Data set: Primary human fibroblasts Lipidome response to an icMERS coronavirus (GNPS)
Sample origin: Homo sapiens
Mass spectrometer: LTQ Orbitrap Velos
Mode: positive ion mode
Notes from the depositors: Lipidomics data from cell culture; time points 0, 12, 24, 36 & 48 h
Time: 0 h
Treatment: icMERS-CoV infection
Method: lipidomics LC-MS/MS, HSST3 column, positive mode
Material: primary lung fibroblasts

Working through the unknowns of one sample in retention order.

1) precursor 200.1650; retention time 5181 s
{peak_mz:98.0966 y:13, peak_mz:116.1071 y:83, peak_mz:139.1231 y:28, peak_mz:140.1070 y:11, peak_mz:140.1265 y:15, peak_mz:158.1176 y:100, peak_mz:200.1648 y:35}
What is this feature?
C11H22NO2+; most likely C11H21NO2 as [M+H]+. No structure assigned. Confidence 0.74.
Annotated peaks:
  200.1648: C11H22NO2+ (precursor)
  158.1176: C8H16NO2+ (C3H6 lost)
  140.1070: C8H14NO+ (C3H8O lost)
  116.1071: C6H14NO+ (C5H8O lost)
  98.0966: C6H12N+

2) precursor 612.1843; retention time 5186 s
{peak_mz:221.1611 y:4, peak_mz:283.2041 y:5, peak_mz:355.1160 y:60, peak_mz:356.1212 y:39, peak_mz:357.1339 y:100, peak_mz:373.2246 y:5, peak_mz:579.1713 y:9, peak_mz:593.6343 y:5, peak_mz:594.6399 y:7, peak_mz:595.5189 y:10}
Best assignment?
Reads as siloxane background ion. This scan alone may not settle the call. Confidence 0.93.

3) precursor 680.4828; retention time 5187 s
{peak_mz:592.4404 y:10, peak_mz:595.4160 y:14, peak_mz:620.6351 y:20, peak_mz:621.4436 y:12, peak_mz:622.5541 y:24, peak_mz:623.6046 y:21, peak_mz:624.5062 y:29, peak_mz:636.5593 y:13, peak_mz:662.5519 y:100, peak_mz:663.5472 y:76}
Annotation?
Tentative composition C42H67NO4P+. Another ion of the same compound would help confirm this. Much of the strong signal is not assigned to this ion.

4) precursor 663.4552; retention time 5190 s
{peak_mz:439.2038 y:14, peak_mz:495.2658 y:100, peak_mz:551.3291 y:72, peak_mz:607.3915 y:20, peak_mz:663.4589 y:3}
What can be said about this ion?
[M+H]+ of C42H63O4P; probably Tris(2,4-di-tert-butylphenyl)phosphate, CC(C)(C)c1ccc(OP(=O)(Oc2ccc(C(C)(C)C)cc2C(C)(C)C)Oc2ccc(C(C)(C)C)cc2C(C)(C)C)c(C(C)(C)C)c1 or a near isomer. Confidence 0.75.
Candidates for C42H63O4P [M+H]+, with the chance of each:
  Tris(2,4-di-tert-butylphenyl)phosphate, CC(C)(C)c1ccc(OP(=O)(Oc2ccc(C(C)(C)C)cc2C(C)(C)C)Oc2ccc(C(C)(C)C)cc2C(C)(C)C)c(C(C)(C)C)c1: 0.49
  tris(3,5-ditert-butylphenyl) phosphate, CC(C)(C)c1cc(OP(=O)(Oc2cc(C(C)(C)C)cc(C(C)(C)C)c2)Oc2cc(C(C)(C)C)cc(C(C)(C)C)c2)cc(C(C)(C)C)c1: 0.04
  something else: 0.47
Annotated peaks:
  663.4589: C42H64O4P+ (precursor)
  607.3915: C38H56O4P+ (C4H8 lost)
  551.3291: C34H48O4P+
  495.2658: C30H40O4P+
  439.2038: C26H32O4P+

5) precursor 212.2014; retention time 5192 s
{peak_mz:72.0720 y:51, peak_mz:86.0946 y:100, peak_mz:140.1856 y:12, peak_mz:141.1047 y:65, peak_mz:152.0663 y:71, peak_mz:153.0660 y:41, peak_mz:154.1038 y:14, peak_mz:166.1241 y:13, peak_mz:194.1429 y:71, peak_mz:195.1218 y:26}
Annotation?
Tentative composition C13H26NO+. Much of the strong signal is not assigned to this ion.

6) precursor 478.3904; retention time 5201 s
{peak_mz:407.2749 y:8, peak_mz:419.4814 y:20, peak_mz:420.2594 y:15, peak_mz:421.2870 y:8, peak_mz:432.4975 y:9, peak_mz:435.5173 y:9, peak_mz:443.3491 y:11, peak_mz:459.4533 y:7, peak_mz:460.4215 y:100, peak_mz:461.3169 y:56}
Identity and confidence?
Tentative composition C29H52NO4+. This scan alone may not settle the call. Much of the strong signal is not assigned to this ion.

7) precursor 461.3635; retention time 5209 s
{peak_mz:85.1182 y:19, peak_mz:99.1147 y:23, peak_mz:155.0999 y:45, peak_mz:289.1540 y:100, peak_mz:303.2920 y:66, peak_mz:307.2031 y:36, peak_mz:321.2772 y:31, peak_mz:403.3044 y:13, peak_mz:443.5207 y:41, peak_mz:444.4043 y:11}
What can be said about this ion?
Tentative composition C29H49O4+. This scan alone may not settle the call. Much of the strong signal is not assigned to this ion.

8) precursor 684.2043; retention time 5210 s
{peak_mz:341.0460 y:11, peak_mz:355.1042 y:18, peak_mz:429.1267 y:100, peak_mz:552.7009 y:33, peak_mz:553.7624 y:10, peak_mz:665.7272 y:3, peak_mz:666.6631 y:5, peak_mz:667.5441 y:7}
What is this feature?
Reads as siloxane background ion. This scan alone may not settle the call. Confidence 0.93.

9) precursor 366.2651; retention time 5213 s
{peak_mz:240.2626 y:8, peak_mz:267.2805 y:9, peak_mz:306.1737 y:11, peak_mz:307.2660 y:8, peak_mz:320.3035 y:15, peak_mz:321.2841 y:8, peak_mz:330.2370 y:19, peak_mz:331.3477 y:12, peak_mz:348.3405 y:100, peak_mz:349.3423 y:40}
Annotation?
Tentative composition C21H36NO4+. This scan alone may not settle the call. Much of the strong signal is not assigned to this ion.

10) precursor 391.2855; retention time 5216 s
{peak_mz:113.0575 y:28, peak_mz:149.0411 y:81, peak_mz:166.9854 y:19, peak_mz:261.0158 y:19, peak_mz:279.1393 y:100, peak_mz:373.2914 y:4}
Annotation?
Tentative composition C24H39O4+. This scan alone may not settle the call. Much of the strong signal is not assigned to this ion.

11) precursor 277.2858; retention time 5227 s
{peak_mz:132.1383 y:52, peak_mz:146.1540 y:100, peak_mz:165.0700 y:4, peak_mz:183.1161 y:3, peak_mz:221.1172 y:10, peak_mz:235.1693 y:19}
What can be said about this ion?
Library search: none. No formula scored well. Low-mass fragments fit 146.1540 C8H20NO+, 132.1383 C7H18NO+.

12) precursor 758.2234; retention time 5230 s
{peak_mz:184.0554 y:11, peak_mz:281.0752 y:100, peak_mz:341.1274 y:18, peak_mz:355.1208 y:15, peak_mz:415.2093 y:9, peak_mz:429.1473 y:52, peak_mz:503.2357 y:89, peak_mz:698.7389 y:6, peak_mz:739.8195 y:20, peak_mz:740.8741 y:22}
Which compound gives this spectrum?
Reads as siloxane background ion. This scan alone may not settle the call. Confidence 0.93.

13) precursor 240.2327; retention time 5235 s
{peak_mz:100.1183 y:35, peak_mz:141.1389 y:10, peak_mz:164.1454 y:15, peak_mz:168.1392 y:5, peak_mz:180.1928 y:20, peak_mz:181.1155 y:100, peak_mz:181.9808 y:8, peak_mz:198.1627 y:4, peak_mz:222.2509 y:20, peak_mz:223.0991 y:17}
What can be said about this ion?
Tentative composition C15H30NO+. Much of the strong signal is not assigned to this ion.

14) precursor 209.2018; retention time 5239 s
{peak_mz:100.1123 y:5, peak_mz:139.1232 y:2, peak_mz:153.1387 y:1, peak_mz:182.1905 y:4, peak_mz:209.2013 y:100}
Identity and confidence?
C13H25N2+; most likely C13H24N2 as [M+H]+. No structure assigned. Confidence 0.82.
Annotated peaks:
  209.2013: C13H25N2+ (precursor)
  182.1905: C12H24N+ (HCN lost)
  153.1387: C9H17N2+ (C4H8 lost)
  139.1232: C8H15N2+ (C5H10 lost)
  100.1123: C6H14N+

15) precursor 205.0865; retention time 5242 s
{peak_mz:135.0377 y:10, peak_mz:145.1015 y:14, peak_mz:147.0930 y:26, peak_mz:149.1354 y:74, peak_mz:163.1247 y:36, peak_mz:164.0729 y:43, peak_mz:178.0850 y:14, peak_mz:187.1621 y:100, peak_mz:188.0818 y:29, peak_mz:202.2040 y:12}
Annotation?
Tentative composition C12H13O3+. This scan alone may not settle the call. Much of the strong signal is not assigned to this ion.
